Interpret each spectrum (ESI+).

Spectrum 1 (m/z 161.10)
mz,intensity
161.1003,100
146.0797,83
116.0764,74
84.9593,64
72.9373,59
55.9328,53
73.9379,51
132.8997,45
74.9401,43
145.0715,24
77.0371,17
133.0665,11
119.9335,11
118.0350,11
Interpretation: Likely inorganic or metal-containing ion. This scan alone may not settle the call. tR 566 s.

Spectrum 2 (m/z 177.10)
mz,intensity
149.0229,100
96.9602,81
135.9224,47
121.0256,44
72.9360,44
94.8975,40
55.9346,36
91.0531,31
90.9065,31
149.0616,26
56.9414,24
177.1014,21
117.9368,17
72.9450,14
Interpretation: Likely inorganic or metal-containing ion. This scan alone may not settle the call. tR 566 s.

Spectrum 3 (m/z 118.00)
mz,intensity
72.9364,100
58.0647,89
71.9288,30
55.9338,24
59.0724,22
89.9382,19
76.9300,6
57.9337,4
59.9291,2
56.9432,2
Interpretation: Likely inorganic or metal-containing ion. tR 566 s.

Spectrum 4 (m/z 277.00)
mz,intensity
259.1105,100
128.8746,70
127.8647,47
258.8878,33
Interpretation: Likely inorganic or metal-containing ion. This scan alone may not settle the call. tR 566 s.

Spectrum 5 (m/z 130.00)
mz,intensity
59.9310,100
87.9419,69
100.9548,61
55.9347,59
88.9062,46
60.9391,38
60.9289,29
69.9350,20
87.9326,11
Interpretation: Likely inorganic or metal-containing ion. tR 566 s.

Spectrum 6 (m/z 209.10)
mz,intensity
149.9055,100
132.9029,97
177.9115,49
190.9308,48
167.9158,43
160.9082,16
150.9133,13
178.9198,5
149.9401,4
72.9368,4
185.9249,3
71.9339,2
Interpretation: Likely inorganic or metal-containing ion. tR 567 s.

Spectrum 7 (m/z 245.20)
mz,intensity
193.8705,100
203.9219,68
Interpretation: Likely inorganic or metal-containing ion. This scan alone may not settle the call. tR 567 s.

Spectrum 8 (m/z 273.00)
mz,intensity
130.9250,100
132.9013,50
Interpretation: Likely inorganic or metal-containing ion. This scan alone may not settle the call. tR 567 s.

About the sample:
Instrument: ABI Sciex 5600 TripleTOF
Run type: standard
Sample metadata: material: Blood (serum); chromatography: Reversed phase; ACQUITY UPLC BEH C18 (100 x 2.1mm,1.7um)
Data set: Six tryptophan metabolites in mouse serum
